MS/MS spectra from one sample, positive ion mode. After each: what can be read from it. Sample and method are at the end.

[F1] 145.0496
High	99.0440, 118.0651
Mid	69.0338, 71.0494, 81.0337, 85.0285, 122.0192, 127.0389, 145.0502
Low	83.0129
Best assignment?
Ion formula C6H9O4+; adduct and structure open. Estimated probability 1.00. Observed at 1.9 min.
Peak assignments: 145.0502 C6H9O4+ (precursor) | 127.0389 C6H7O3+ | 99.0440 C5H7O2+ | 85.0285 C4H5O2+ | 83.0129 C4H3O2+ | 81.0337 C5H5O+ | 71.0494 C4H7O+ | 69.0338 C4H5O+

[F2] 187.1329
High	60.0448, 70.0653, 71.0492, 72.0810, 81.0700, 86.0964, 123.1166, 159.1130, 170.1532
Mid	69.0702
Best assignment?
Precursor loses CH2O2 + H2O to 123.1166. Low-mass fragments fit 159.1130 C7H15N2O2+, 123.1166 C9H15+, 81.0700 C6H9+, 71.0492 C4H7O+, 69.0702 C5H9+. Observed at 1.9 min.

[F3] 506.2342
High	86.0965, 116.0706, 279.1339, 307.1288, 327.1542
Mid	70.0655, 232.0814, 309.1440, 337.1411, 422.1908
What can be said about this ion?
Ion C21H36N3O11+, likely [M+H]+ of C21H35N3O11; structure open. Likely class: Carboxylic acids and derivatives. Estimated probability 0.89. Observed at 1.9 min.
Chance of each structure for C21H35N3O11 [M+H]+: CC(C)CC(NC(=O)C(CC(=O)O)NCC(=O)C(O)C(O)C(O)CO)C(=O)N1CCCC1C(=O)O (in silico): 0.08 | CCC(C)C(NC(=O)C(CC(=O)O)NCC(=O)C(O)C(O)C(O)CO)C(=O)N1CCCC1C(=O)O (in silico): 0.04 | not listed: 0.88
Peak assignments: 422.1908 C20H28N3O7+ | 327.1542 C15H23N2O6+ | 309.1440 C15H21N2O5+ | 279.1339 C14H19N2O4+ | 232.0814 C9H14NO6+ | 116.0706 C5H10NO2+ | 86.0965 C5H12N+ | 70.0655 C4H8N+

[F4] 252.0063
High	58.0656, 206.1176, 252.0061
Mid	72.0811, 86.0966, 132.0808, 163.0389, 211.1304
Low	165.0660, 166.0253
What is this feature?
Not annotated. Observed at 1.9 min.

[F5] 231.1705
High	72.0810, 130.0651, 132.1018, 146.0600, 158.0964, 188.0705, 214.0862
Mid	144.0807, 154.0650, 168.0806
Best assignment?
Ion C11H23N2O3+, likely [M+H]+ of C11H22N2O3; structure open. Some main peaks are unassigned, so the spectrum may be mixed. Observed at 2.0 min.

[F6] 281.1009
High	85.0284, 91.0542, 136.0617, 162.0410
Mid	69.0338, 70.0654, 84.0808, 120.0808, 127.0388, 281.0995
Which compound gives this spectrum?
Low-mass fragments fit 162.0410 C6H4N5O+, 136.0617 C5H6N5+, 127.0388 C6H7O3+, 120.0808 C8H10N+, 91.0542 C7H7+, 85.0284 C4H5O2+, 84.0808 C5H10N+, 70.0654 C4H8N+, 69.0338 C4H5O+. Often a marker: 136.0617 (protonated adenine), 91.0542 (benzyl or tropylium); isomers are possible. Observed at 2.0 min.

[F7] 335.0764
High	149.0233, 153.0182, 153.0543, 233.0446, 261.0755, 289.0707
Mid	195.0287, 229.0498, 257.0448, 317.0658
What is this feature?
Precursor loses H2O to 317.0658, CH2O2 to 289.0707, C2H2O3 to 261.0755. Low-mass fragments fit 153.0543 C8H9O3+. Observed at 2.0 min.

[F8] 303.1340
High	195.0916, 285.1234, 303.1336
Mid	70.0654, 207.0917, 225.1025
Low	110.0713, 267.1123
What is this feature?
Tentatively Aspergillspin B, OCC(O)C(O)CC(O)c1nccc2c1[nH]c1ccccc12 (C16H18N2O4, [M+H]+). Estimated probability 0.67. Observed at 2.0 min.
Chance of each structure for C16H18N2O4 [M+H]+: Aspergillspin B, OCC(O)C(O)CC(O)c1nccc2c1[nH]c1ccccc12: 0.67 | not listed: 0.33
Peak assignments: 303.1336 C16H19N2O4+ (precursor) | 285.1234 C16H17N2O3+ | 267.1123 C16H15N2O2+ | 225.1025 C14H13N2O+ | 207.0917 C14H11N2+ | 195.0916 C13H11N2+ | 70.0654 C4H8N+

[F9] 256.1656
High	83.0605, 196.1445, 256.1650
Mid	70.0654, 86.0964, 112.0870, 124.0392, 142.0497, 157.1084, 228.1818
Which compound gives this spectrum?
Ion C12H22N3O3+, likely [M+H]+ of C12H21N3O3; structure open. A better scan would help confirm this. Estimated probability 0.86. Observed at 2.1 min.
Peak assignments: 256.1650 C12H22N3O3+ (precursor) | 196.1445 C10H18N3O+ | 142.0497 C6H8NO3+ | 124.0392 C6H6NO2+ | 112.0870 C5H10N3+ | 86.0964 C5H12N+ | 83.0605 C4H7N2+ | 70.0654 C4H8N+

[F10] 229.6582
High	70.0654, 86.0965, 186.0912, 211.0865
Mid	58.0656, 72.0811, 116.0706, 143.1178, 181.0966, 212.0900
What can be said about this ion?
No annotation. Observed at 2.1 min.

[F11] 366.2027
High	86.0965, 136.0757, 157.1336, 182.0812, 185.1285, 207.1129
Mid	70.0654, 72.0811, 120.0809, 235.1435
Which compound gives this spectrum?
[M+H]+ of C18H27N3O5; a weak lead is Ala-Ile-Tyr, CCC(C)C(NC(=O)C(C)N)C(=O)NC(Cc1ccc(O)cc1)C(=O)O or something close to it. Likely class: Polypeptides. Estimated probability 0.52. Observed at 2.1 min.
Chance of each structure for C18H27N3O5 [M+H]+: Ile-Ala-Tyr, CCC(C)C(N)C(=O)NC(C)C(=O)NC(Cc1ccc(O)cc1)C(=O)O: 0.17 | Ala-Ile-Tyr, CCC(C)C(NC(=O)C(C)N)C(=O)NC(Cc1ccc(O)cc1)C(=O)O: 0.10 | Leu-Ala-Tyr, CC(C)CC(N)C(=O)NC(C)C(=O)NC(Cc1ccc(O)cc1)C(=O)O: 0.06 | not listed: 0.67
Peak assignments: 235.1435 C13H19N2O2+ | 207.1129 C11H15N2O2+ | 185.1285 C9H17N2O2+ | 182.0812 C9H12NO3+ | 157.1336 C8H17N2O+ | 136.0757 C8H10NO+ | 120.0809 C8H10N+ | 86.0965 C5H12N+ | 72.0811 C4H10N+ | 70.0654 C4H8N+

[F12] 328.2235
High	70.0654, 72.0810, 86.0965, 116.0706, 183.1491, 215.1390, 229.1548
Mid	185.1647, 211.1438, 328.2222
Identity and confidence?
[M+H]+ of C16H29N3O4; a weak lead is CCC(C)C(NC(=O)C1CCCN1C(=O)C(N)C(C)C)C(=O)O or something close to it. Estimated probability 0.52. Observed at 2.2 min.
Chance of each structure for C16H29N3O4 [M+H]+: Ile-Pro-Val, CCC(C)C(N)C(=O)N1CCCC1C(=O)NC(C(=O)O)C(C)C: 0.28 | Leu-Pro-Val, CC(C)CC(N)C(=O)N1CCCC1C(=O)NC(C(=O)O)C(C)C: 0.10 | CCC(C)C(NC(=O)C1CCCN1C(=O)C(N)C(C)C)C(=O)O: 0.03 | not listed: 0.59
Peak assignments: 328.2222 C16H30N3O4+ (precursor) | 229.1548 C11H21N2O3+ | 215.1390 C10H19N2O3+ | 211.1438 C11H19N2O2+ | 185.1647 C10H21N2O+ | 183.1491 C10H19N2O+ | 116.0706 C5H10NO2+ | 86.0965 C5H12N+ | 72.0810 C4H10N+ | 70.0654 C4H8N+

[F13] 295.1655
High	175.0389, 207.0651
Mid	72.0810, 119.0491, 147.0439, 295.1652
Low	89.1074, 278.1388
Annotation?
Likely Sinapoylputrescine, COc1cc(C=CC(=O)NCCCCN)cc(OC)c1O (C15H22N2O4, [M+H]+). Estimated probability 0.71. Observed at 2.2 min.
Chance of each structure for C15H22N2O4 [M+H]+: Sinapoylputrescine, COc1cc(C=CC(=O)NCCCCN)cc(OC)c1O: 0.71 | not listed: 0.29
Peak assignments: 295.1652 C15H23N2O4+ (precursor) | 278.1388 C15H20NO4+ | 207.0651 C11H11O4+ from *C(=O)C=Cc1cc(OC)c(O)c(OC)c1 | 147.0439 C9H7O2+ coumaroyl acylium | 119.0491 C8H7O+ | 89.1074 C4H13N2+ from *NCCCCN | 72.0810 C4H10N+ from *CCCCN

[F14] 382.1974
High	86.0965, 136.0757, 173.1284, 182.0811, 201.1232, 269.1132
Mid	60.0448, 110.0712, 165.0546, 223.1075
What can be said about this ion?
[M+H]+ of C18H27N3O6; a weak lead is Ile-Ser-Tyr, CCC(C)C(N)C(=O)NC(CO)C(=O)NC(Cc1ccc(O)cc1)C(=O)O or something close to it. Likely class: Polypeptides. Estimated probability 0.54. Observed at 2.2 min.
Chance of each structure for C18H27N3O6 [M+H]+: Ile-Ser-Tyr, CCC(C)C(N)C(=O)NC(CO)C(=O)NC(Cc1ccc(O)cc1)C(=O)O: 0.54 | not listed: 0.46
Peak assignments: 269.1132 C12H17N2O5+ | 223.1075 C11H15N2O3+ | 201.1232 C9H17N2O3+ | 182.0811 C9H12NO3+ | 173.1284 C8H17N2O2+ | 165.0546 C9H9O3+ | 136.0757 C8H10NO+ | 110.0712 C5H8N3+ | 86.0965 C5H12N+ | 60.0448 C2H6NO+

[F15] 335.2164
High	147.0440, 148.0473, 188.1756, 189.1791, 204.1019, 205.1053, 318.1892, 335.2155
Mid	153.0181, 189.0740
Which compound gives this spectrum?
Precursor loses NH3 to 318.1892. Observed at 2.3 min.

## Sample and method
Source given for the study: environmental samples
MS platform: Q Exactive
Sample: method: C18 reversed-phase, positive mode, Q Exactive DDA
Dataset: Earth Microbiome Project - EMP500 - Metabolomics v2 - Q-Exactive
